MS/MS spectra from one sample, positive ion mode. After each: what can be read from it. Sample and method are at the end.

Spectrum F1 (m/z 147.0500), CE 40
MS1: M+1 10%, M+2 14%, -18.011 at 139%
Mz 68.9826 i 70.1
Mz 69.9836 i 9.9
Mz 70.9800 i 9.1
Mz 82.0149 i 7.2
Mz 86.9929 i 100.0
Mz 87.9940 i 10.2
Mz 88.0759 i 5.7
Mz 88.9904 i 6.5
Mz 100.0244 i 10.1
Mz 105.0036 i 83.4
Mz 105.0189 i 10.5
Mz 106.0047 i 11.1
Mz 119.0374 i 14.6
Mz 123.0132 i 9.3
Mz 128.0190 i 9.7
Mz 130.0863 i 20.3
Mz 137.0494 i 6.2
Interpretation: Reads as magnesium adduct ion (MgC4H11O4+). Retention 7.6 min.

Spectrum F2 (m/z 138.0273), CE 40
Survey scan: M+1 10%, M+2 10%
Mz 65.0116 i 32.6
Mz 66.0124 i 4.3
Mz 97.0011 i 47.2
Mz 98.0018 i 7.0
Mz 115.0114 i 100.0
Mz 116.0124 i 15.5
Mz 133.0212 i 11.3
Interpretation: Reads as magnesium adduct ion (MgC4H6N2O2+). Retention 7.6 min.

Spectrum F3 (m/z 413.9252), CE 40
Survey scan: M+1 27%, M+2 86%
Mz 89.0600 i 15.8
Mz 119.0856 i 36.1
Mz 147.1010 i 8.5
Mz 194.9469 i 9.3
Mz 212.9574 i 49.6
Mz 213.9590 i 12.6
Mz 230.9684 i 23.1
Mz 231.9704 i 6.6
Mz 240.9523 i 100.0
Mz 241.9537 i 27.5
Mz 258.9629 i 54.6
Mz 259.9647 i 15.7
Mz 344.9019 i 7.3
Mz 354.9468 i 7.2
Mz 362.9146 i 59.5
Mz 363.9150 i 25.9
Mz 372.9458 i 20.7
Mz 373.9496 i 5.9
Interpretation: Likely inorganic or metal-containing ion. Retention 7.7 min.

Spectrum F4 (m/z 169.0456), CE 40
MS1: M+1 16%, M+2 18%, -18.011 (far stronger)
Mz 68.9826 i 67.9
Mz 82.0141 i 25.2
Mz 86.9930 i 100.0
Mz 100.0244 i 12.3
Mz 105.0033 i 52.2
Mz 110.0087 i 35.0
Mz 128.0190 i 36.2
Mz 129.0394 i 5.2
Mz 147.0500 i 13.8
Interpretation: Reads as magnesium adduct ion (MgC5H9N2O3+). Retention 7.6 min.

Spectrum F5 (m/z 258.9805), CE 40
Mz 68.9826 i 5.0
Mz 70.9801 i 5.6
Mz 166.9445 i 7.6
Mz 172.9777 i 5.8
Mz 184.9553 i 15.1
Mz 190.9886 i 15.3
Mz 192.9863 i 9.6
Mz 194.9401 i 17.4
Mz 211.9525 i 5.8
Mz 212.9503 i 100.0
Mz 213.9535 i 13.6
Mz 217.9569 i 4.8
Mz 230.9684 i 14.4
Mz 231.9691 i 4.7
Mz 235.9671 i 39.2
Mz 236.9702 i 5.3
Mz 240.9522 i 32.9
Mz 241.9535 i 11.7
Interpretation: Likely inorganic or metal-containing ion. Retention 7.6 min.

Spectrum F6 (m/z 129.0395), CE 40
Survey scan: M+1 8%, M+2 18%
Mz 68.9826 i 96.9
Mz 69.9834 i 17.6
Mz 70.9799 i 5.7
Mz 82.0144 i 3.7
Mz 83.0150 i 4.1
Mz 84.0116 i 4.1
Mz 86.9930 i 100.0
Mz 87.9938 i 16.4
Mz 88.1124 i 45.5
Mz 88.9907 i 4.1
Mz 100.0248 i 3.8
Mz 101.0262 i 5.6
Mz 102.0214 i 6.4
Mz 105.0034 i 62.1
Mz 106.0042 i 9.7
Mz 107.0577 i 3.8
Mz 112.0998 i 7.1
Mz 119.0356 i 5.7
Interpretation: Reads as magnesium adduct ion (MgC4H9O3+). Retention 7.6 min.

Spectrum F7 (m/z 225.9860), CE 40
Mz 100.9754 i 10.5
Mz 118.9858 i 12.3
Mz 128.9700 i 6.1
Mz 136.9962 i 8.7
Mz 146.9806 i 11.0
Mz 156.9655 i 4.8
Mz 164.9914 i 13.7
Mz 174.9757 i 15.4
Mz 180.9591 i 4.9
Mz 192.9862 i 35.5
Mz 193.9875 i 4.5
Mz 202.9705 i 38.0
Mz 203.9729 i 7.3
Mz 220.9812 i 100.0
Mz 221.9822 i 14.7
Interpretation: Likely inorganic or metal-containing ion. Retention 7.7 min.

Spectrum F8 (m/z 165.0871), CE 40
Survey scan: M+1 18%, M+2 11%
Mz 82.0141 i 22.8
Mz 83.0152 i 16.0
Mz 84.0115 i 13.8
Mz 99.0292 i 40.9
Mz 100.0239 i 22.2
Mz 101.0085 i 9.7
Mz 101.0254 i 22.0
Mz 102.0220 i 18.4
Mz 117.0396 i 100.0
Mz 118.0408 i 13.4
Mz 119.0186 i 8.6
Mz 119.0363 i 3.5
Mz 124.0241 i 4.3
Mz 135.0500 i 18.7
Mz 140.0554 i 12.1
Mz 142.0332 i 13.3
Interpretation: Reads as magnesium adduct ion (MgC7H13N2O+). Retention 7.6 min.

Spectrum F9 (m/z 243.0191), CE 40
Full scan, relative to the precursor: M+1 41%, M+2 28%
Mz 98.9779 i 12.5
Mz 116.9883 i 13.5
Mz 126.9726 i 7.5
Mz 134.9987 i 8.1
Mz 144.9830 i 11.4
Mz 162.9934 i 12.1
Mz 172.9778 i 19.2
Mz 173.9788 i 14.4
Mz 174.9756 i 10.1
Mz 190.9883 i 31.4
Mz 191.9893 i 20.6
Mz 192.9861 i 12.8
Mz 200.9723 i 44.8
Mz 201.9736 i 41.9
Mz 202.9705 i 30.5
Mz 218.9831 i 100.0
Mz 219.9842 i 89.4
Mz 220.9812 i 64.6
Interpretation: Likely inorganic or metal-containing ion. Retention 7.6 min.

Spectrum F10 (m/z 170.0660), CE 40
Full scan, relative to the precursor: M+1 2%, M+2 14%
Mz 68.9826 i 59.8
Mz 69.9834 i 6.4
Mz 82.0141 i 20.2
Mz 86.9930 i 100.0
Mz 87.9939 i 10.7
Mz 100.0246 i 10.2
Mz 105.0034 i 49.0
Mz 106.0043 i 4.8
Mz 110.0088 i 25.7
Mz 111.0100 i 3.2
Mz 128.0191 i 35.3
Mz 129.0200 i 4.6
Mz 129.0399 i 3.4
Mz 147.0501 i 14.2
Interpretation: Reads as magnesium adduct ion (MgC6H12NO3+). Retention 7.6 min.

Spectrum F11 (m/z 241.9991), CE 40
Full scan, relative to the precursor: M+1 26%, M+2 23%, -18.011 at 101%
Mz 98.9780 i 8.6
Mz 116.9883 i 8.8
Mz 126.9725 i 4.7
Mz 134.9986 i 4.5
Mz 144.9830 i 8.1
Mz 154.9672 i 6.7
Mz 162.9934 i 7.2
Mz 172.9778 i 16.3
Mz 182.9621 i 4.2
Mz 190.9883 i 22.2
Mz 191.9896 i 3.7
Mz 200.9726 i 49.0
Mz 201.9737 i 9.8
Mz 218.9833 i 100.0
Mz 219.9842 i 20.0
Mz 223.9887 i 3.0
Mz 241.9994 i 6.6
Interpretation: Likely inorganic or metal-containing ion. Retention 7.7 min.

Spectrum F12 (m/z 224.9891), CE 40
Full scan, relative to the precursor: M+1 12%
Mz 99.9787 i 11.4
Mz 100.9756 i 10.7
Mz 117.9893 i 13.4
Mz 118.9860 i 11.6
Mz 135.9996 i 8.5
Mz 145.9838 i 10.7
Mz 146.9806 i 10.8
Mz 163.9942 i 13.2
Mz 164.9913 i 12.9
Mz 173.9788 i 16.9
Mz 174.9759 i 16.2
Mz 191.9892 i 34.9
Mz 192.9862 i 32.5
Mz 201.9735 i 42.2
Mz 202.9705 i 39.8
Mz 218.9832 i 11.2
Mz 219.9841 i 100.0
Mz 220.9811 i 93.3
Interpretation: Likely inorganic or metal-containing ion. Retention 7.7 min.

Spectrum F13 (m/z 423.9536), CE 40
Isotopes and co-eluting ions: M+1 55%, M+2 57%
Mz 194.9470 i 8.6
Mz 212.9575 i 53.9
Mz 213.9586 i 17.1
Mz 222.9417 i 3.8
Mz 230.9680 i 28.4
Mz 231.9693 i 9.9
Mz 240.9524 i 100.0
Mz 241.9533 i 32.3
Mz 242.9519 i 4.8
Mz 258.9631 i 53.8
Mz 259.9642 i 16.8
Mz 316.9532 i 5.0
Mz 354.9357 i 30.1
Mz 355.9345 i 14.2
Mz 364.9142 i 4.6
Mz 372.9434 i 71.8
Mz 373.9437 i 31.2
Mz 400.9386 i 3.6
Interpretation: Likely inorganic or metal-containing ion. Retention 7.6 min.

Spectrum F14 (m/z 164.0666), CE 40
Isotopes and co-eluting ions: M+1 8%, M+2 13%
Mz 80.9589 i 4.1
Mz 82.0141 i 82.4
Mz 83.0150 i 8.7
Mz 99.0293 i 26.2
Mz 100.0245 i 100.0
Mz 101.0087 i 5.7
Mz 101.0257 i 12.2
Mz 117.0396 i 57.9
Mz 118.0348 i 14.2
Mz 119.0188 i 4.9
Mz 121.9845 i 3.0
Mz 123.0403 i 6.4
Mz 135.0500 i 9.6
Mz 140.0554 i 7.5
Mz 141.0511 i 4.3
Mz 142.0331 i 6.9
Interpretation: Reads as magnesium adduct ion (MgC6H10N3O+). Retention 7.6 min.

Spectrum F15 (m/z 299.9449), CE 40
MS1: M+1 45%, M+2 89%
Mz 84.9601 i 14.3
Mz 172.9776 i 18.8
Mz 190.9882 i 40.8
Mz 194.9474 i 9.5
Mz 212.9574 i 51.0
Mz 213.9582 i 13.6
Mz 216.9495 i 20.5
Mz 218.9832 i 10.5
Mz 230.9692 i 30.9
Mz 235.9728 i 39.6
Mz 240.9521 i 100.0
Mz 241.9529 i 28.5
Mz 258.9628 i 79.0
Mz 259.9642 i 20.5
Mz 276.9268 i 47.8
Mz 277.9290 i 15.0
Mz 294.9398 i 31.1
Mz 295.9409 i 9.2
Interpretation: Likely inorganic or metal-containing ion. Retention 7.6 min.

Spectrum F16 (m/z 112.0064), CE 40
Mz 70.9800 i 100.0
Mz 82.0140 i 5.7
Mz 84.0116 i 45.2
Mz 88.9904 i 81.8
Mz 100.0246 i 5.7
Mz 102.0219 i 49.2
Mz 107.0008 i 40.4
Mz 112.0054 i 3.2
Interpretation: Reads as calcium adduct ion (CaC3H6NO+). Retention 7.6 min.

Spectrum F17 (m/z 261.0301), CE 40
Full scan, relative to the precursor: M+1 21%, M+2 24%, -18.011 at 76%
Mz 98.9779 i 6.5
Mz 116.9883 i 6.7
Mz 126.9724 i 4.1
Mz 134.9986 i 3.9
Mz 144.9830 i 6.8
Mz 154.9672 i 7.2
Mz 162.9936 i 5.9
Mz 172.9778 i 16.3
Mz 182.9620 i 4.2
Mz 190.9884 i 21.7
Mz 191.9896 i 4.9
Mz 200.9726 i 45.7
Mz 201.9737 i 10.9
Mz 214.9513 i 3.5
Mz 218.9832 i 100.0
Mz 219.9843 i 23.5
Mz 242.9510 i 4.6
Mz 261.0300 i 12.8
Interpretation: Likely inorganic or metal-containing ion. Retention 7.6 min.

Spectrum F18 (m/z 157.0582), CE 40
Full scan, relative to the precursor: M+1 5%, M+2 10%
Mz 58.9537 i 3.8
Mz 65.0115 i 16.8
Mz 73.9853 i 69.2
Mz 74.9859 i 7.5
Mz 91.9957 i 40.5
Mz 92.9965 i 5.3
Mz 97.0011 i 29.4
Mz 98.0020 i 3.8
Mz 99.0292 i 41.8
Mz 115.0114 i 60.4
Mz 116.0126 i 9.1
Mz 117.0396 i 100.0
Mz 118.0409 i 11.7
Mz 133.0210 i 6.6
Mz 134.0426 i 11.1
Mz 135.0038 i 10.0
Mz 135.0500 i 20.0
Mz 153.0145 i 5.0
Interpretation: Reads as magnesium adduct ion (MgC5H11NO3+). Retention 7.6 min.

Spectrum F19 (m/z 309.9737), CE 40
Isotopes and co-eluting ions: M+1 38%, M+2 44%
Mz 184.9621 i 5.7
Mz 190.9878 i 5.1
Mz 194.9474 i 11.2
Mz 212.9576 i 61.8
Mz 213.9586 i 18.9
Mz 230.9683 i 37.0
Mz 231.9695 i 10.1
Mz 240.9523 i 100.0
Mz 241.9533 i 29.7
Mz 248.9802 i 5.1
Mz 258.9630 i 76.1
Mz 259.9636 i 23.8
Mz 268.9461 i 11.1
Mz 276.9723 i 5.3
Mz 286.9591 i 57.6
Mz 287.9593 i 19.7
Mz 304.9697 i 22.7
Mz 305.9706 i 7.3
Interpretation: Likely inorganic or metal-containing ion. Retention 7.6 min.

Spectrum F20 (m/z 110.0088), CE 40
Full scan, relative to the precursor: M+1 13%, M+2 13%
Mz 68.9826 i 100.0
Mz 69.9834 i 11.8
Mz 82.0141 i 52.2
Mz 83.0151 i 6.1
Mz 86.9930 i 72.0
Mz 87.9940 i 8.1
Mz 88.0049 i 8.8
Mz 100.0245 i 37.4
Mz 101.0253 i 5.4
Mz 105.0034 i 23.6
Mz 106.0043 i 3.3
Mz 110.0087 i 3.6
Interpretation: Reads as magnesium adduct ion (MgC3H4NO2+). Retention 7.7 min.

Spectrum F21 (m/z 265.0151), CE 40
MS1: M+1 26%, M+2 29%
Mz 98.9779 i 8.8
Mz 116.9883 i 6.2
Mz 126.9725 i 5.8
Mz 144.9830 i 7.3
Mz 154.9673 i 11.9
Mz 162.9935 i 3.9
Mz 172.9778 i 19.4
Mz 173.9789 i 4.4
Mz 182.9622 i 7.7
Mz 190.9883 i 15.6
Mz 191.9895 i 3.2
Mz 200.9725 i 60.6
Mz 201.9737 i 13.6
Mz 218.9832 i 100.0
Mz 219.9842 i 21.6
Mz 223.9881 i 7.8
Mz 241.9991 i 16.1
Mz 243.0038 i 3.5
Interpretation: Likely inorganic or metal-containing ion. Retention 7.6 min.

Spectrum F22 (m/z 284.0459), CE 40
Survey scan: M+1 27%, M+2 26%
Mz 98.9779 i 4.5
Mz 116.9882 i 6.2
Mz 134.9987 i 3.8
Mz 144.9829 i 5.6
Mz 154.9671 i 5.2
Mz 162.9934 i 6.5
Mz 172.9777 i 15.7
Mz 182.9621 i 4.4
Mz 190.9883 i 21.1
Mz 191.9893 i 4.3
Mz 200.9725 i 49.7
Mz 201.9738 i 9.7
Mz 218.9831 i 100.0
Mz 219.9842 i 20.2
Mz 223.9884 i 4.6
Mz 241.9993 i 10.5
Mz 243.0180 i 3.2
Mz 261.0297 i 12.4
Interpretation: Likely inorganic or metal-containing ion. Retention 7.7 min.

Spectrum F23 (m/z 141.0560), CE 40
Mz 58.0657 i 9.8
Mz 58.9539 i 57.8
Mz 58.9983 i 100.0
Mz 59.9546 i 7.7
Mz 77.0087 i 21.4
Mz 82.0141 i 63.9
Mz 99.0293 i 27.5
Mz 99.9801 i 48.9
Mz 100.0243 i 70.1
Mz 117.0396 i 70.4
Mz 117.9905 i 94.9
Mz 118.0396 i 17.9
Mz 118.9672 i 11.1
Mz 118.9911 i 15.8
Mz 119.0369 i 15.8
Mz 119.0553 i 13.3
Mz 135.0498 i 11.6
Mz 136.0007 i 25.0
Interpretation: No formula scored well. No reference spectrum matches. The spectrum may be mixed. Retention 7.7 min.

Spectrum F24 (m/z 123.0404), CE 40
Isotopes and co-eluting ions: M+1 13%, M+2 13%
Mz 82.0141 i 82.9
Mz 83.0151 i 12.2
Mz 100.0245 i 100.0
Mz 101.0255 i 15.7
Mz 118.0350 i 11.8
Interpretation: Reads as magnesium adduct ion (MgC4H7N2O+). Retention 7.6 min.

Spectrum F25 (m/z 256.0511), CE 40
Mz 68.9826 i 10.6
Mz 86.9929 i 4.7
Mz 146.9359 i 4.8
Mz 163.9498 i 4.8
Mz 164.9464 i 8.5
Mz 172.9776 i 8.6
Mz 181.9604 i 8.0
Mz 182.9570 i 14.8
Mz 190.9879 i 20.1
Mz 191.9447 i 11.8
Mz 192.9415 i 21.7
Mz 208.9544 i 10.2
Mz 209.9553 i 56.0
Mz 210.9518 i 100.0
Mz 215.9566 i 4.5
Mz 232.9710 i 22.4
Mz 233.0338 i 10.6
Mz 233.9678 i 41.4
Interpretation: Likely inorganic or metal-containing ion. The spectrum may be mixed. Retention 7.6 min.

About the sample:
Species: Homo sapiens
MS platform: Thermo Q Exactive HF-X Orbitrap
Strain: SNU-668 Erastin-resistant
Genotype: non-targeting control shRNA
Material: gastric cancer cells
Method: positive ion mode
Sample metadata: sample source: NC2; chromatography: Reversed phase; ACQUITY UPLC HSS T3 (100 x 2.1 mm, 1.8 µm)
Study: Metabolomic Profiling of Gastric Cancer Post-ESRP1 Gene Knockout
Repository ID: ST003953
